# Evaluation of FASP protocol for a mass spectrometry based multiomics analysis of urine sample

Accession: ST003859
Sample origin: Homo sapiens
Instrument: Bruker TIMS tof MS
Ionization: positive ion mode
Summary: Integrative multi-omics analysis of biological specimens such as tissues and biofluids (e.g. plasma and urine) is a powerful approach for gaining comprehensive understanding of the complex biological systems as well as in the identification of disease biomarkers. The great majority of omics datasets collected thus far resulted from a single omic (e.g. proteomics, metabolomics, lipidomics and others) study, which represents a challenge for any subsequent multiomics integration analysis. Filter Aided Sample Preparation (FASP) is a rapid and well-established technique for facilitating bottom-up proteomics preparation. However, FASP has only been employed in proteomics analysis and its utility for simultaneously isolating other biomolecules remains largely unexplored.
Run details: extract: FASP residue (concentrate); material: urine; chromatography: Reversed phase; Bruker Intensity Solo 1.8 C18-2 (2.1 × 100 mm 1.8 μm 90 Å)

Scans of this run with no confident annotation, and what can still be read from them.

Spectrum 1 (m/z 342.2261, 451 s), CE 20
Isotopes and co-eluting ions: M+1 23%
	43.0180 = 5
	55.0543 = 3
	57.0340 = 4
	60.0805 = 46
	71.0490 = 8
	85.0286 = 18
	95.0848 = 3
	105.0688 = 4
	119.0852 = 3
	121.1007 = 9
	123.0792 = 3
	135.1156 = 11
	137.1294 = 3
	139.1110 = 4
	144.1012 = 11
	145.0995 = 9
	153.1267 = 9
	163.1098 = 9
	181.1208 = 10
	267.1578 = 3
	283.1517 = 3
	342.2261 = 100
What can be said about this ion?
Ion formula probably C18H32NO5+. Estimated probability 0.60.
Peak assignments: 342.2261 precursor; 267.1578 C15H23O4+ (loss of C3H9NO); 181.1208 C11H17O2+ (loss of C7H15NO3); 153.1267 C10H17O+ (loss of C8H15NO4); 144.1012 C7H14NO2+ (loss of C11H18O3); 139.1110 C9H15O+; 135.1156 C10H15+; 123.0792 C8H11O+; 121.1007 C9H13+; 119.0852 C9H11+; 105.0688 C8H9+; 95.0848 C7H11+; 85.0286 C4H5O2+; 71.0490 C4H7O+; 60.0805 C3H10N+; 57.0340 C3H5O+; 55.0543 C4H7+; 43.0180 C2H3O+

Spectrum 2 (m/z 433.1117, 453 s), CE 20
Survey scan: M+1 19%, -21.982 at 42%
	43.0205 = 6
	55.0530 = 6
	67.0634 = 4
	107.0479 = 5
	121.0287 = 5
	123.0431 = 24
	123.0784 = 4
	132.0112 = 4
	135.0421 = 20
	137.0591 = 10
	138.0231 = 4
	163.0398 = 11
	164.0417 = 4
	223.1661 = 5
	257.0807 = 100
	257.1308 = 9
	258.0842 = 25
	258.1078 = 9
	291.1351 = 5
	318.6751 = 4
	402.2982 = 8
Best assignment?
Ion formula probably C21H21O10+. Estimated probability 0.81.
Peak assignments: 257.0807 C15H13O4+ (loss of C6H8O6); 137.0591 C8H9O2+; 123.0431 C7H7O2+; 121.0287 C7H5O2+; 107.0479 C7H7O+

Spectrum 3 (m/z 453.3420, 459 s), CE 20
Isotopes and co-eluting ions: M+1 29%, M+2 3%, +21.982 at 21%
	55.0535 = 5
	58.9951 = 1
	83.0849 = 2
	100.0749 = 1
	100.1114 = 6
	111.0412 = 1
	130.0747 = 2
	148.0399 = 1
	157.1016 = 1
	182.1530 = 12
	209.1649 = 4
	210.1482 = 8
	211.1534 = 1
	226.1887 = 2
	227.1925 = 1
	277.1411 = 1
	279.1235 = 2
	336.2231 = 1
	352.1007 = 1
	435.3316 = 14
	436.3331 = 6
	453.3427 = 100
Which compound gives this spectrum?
Precursor loses H2O to 435.3316. Low-mass fragments fit 100.1114 C6H14N+, 83.0849 C6H11+, 55.0535 C4H7+. Formula candidates: C24H45N4O4+ (50% of fragment height). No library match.

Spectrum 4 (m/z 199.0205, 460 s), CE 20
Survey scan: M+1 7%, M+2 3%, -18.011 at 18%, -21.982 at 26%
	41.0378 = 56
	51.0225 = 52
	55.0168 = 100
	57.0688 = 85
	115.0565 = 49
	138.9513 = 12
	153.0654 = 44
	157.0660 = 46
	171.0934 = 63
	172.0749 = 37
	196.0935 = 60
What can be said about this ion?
Low-mass fragments fit 41.0378 C3H5+. No formula scored well. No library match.

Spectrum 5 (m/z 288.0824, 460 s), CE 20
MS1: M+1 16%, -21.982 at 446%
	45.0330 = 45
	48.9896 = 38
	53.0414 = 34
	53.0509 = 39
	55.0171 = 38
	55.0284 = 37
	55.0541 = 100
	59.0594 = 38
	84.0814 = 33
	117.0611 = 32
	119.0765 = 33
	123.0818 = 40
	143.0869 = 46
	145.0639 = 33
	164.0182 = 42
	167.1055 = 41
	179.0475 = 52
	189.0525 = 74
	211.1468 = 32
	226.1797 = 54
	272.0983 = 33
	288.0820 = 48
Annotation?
Ion formula probably C13H15NNaO5+. This ion alone may not settle the call.

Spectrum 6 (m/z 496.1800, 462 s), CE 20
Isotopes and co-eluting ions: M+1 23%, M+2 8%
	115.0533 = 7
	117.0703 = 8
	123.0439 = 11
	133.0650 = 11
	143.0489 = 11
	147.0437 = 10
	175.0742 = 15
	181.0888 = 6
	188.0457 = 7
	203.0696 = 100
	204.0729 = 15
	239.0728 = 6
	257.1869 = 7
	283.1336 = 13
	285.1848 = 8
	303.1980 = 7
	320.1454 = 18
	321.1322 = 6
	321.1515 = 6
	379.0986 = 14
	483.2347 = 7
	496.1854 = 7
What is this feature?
Ion formula probably C23H30NO11+. This scan alone may not settle the call. Estimated probability 0.72.
Peak assignments: 321.1322 C17H21O6+ (loss of C6H9NO5); 285.1848 C19H25O2+; 283.1336 C21H17N+•; 203.0696 C12H11O3+; 175.0742 C11H11O2+; 147.0437 C9H7O2+; 143.0489 C10H7O+; 133.0650 C9H9O+; 123.0439 C7H7O2+; 117.0703 C9H9+; 115.0533 C9H7+

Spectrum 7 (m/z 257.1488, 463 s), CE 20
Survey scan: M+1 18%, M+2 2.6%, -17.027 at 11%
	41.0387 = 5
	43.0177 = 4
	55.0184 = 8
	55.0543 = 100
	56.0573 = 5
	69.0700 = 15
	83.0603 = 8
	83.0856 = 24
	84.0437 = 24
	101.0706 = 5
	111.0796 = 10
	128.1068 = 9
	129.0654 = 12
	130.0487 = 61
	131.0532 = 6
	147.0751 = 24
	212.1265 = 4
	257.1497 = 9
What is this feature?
C12H21N2O4+; most likely C12H20N2O4 as [M+H]+. No structure assigned. Estimated probability 0.86.
Chance of each structure for C12H20N2O4 [M+H]+: N(2)-[(2E)-3-methylhex-2-enoyl]-glutamine, CCCC(C)=CC(=O)NC(CCC(N)=O)C(=O)O: 13%; 5-amino-2-(hept-2-enoylamino)-5-oxopentanoic acid, CCCCC=CC(=O)NC(CCC(N)=O)C(=O)O (in silico): 8%; something else: 79%
Peak assignments: 257.1497 precursor; 212.1265 C11H18NO3+ (loss of CH3NO); 147.0751 C5H11N2O3+ (loss of C7H10O); 130.0487 C5H8NO3+ (loss of C7H13NO); 129.0654 C5H9N2O2+ (loss of C7H12O2); 128.1068 C7H14NO+ (loss of C5H7NO3); 111.0796 C7H11O+ (loss of C5H10N2O3); 101.0706 C4H9N2O+ (loss of C8H12O3); 84.0437 C4H6NO+ (loss of C8H15NO3); 83.0856 C6H11+ (loss of C6H10N2O4); 83.0603 C4H7N2+ (loss of C8H14O4); 69.0700 C5H9+ (loss of C7H12N2O4); 55.0543 C4H7+; 55.0184 C3H3O+; 43.0177 C2H3O+; 41.0387 C3H5+

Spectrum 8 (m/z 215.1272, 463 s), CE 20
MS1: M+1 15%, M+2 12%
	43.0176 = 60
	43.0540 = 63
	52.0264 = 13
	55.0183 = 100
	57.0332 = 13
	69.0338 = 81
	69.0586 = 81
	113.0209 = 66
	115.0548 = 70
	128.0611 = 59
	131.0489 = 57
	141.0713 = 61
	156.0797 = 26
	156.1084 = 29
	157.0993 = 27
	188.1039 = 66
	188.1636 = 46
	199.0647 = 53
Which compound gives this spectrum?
Low-mass fragments fit 156.0797 C11H10N+, 69.0338 C4H5O+, 57.0332 C3H5O+, 43.0540 C3H7+, 43.0176 C2H3O+. No formula scored well. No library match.

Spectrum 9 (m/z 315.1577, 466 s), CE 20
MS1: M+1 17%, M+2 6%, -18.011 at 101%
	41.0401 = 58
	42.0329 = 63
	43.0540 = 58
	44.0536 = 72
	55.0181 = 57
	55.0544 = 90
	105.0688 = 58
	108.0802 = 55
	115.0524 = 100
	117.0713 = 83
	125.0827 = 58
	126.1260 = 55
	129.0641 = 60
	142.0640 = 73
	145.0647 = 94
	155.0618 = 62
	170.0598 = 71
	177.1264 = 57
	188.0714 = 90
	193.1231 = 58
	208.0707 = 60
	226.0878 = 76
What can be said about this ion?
Ion formula probably C19H23O4+. Much of the strong signal is not assigned to this ion.

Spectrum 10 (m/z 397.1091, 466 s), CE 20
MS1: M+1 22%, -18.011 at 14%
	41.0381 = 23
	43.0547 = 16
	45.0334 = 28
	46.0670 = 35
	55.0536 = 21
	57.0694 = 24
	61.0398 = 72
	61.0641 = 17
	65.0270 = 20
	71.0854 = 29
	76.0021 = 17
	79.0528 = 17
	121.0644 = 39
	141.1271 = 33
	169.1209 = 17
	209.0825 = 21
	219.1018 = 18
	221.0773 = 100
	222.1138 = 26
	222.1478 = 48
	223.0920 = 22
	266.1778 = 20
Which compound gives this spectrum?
Precursor loses C6H8O6 to 221.0773. Low-mass fragments fit 141.1271 C9H17O+, 121.0644 C8H9O+, 71.0854 C5H11+, 61.0641 C3H9O+, 57.0694 C4H9+, 55.0536 C4H7+, 45.0334 C2H5O+, 41.0381 C3H5+. No formula scored well. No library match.

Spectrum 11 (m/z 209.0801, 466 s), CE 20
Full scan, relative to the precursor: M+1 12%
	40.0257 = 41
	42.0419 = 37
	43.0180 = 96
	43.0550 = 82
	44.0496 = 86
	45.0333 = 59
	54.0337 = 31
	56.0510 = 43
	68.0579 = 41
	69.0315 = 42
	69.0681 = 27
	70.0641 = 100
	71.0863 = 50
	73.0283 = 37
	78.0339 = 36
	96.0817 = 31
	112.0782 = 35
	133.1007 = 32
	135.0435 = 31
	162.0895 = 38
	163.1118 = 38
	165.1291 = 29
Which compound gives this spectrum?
Low-mass fragments fit 133.1007 C10H13+, 78.0339 C5H4N+, 73.0283 C3H5O2+, 54.0337 C3H4N+, 45.0333 C2H5O+, 44.0496 C2H6N+, 43.0180 C2H3O+. No formula scored well. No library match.

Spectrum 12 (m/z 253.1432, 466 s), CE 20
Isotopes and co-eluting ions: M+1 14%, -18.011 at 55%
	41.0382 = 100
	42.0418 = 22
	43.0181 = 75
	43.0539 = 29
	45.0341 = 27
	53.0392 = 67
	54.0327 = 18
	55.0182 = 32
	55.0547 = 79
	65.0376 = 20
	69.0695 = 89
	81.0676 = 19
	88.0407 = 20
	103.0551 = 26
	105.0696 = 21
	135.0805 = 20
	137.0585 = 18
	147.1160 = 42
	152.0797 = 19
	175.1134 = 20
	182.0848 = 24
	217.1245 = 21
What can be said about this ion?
Ion formula probably C14H21O4+. This spectrum alone may not be enough to confirm it. Estimated probability 0.56.
Peak assignments: 147.1160 C11H15+ (loss of C3H6O4); 137.0585 C8H9O2+ (loss of C6H12O2); 135.0805 C9H11O+ (loss of C5H10O3); 105.0696 C8H9+ (loss of C6H12O4); 69.0695 C5H9+ (loss of C9H12O4); 65.0376 C5H5+ (loss of C9H16O4); 55.0547 C4H7+ (loss of C10H14O4); 55.0182 C3H3O+ (loss of C11H18O3); 53.0392 C4H5+; 45.0341 C2H5O+; 43.0539 C3H7+; 43.0181 C2H3O+; 41.0382 C3H5+

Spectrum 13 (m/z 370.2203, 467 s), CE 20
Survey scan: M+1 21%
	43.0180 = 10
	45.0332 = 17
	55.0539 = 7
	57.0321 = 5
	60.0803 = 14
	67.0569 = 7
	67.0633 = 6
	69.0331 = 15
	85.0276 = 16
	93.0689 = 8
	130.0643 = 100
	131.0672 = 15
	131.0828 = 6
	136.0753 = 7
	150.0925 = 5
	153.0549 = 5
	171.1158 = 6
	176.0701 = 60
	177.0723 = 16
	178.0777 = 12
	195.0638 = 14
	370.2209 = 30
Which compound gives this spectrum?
Ion formula probably C19H32NO6+. This spectrum alone may not be enough to confirm it. Estimated probability 0.73.
Peak assignments: 370.2209 precursor; 195.0638 C10H11O4+ (loss of C9H21NO2); 178.0777 C14H10+•; 176.0701 C10H10NO2+ (loss of C9H22O4); 171.1158 C13H15+ (loss of C6H17NO6); 153.0549 C8H9O3+; 93.0689 C7H9+; 85.0276 C4H5O2+; 69.0331 C4H5O+; 55.0539 C4H7+; 45.0332 C2H5O+; 43.0180 C2H3O+

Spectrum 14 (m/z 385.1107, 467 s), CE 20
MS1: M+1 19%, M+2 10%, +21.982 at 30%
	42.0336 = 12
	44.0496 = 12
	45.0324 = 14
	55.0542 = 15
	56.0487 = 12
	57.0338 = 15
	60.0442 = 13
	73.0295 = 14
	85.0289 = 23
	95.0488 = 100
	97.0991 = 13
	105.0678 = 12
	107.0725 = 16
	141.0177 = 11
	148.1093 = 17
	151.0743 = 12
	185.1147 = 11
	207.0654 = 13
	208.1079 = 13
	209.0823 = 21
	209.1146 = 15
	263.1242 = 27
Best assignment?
Low-mass fragments fit 141.0177 C6H5O4+, 95.0488 C6H7O+, 60.0442 C2H6NO+, 57.0338 C3H5O+, 56.0487 C3H6N+, 55.0542 C4H7+, 44.0496 C2H6N+, 42.0336 C2H4N+. Formula candidates: C11H22N4O9P+ (75% of fragment height). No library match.

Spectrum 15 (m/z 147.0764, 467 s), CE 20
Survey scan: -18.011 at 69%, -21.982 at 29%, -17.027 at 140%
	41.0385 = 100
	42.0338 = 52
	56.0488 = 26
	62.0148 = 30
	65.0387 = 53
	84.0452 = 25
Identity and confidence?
[M+H]+ of C5H10N2O3; best candidate, uncertain: Glutamine, NC(=O)CCC(N)C(=O)O. This scan alone may not settle the call. Estimated probability 0.55.
Chance of each structure for C5H10N2O3 [M+H]+: Glutamine, NC(=O)CCC(N)C(=O)O: 55%; something else: 45%
Peak assignments: 56.0488 C3H6N+ (loss of C2H5NO3); 42.0338 C2H4N+ (loss of C3H7NO3); 41.0385 C3H5+ (loss of C2H6N2O3)

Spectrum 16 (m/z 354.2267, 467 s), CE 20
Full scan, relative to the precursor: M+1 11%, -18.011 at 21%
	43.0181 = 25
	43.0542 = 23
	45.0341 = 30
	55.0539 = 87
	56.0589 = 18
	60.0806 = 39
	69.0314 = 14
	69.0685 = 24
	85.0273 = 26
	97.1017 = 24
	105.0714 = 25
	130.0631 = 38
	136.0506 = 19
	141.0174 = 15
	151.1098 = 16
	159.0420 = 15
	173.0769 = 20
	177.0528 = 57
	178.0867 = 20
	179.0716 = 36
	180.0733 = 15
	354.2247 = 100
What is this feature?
Low-mass fragments fit 60.0806 C3H10N+, 55.0539 C4H7+, 43.0542 C3H7+, 43.0181 C2H3O+. No formula scored well. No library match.

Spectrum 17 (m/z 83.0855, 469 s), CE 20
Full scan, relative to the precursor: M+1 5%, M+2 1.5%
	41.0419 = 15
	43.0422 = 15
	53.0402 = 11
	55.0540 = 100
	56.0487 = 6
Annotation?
Composition C6H11+; not identified further. This scan alone may not settle the call. Estimated probability 0.93.
Chance of each structure for C6H12O [M+H-H2O]+: 3-Hexen-1-ol, CCC=CCCO: 7%; 1-hexen-3-ol, C=CC(O)CCC: 5%; 1-Methylcyclopentanol, CC1(O)CCCC1: 4%; Cyclohexanol, OC1CCCCC1: 3%; 3-Methyl-1-penten-3-ol, C=CC(C)(O)CC: 3%; something else: 78%
Peak assignments: 55.0540 C4H7+ (loss of C2H4)

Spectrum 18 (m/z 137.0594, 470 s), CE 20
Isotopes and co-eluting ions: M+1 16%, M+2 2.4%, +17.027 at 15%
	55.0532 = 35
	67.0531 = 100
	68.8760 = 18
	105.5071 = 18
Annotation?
Ion formula probably C8H9O2+. This scan alone may not settle the call. Estimated probability 0.88.
Peak assignments: 67.0531 C5H7+ (loss of C3H2O2); 55.0532 C4H7+ (loss of C4H2O2)

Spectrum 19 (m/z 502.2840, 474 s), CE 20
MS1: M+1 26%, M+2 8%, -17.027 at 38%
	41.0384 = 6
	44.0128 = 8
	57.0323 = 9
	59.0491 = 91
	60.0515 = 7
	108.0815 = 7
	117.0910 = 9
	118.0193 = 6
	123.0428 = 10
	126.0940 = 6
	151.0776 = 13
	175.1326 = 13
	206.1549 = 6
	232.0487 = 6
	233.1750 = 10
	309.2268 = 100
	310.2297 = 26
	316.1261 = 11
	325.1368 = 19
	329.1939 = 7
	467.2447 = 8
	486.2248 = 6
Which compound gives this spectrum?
Low-mass fragments fit 117.0910 C6H13O2+, 59.0491 C3H7O+, 41.0384 C3H5+. No formula scored well. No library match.

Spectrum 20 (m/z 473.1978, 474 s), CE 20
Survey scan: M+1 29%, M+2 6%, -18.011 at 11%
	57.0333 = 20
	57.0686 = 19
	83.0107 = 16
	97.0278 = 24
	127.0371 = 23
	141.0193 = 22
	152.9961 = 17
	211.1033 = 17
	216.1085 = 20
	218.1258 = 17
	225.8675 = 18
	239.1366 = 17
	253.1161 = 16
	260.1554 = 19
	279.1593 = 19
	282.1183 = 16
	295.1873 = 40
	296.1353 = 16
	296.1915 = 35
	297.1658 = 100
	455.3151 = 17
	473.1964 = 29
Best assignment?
Precursor loses C6H8O6 to 297.1658. Low-mass fragments fit 97.0278 C5H5O2+, 57.0333 C3H5O+. No formula scored well. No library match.

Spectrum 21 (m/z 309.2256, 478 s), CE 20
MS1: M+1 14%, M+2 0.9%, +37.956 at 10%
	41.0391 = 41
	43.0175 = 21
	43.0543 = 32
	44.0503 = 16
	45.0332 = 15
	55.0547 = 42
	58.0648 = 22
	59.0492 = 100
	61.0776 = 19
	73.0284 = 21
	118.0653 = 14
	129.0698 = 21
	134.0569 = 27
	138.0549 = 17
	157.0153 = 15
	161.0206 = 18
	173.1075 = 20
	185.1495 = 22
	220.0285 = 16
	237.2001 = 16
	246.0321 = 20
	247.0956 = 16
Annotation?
Low-mass fragments fit 73.0284 C3H5O2+, 59.0492 C3H7O+, 58.0648 C3H8N+, 45.0332 C2H5O+, 43.0543 C3H7+, 43.0175 C2H3O+. No formula scored well. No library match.

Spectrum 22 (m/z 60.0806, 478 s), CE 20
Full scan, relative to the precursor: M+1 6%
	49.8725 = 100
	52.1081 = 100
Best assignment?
Composition C3H10N+; not identified further. Possibly formed in the source. Much of the strong signal is not assigned to this ion.
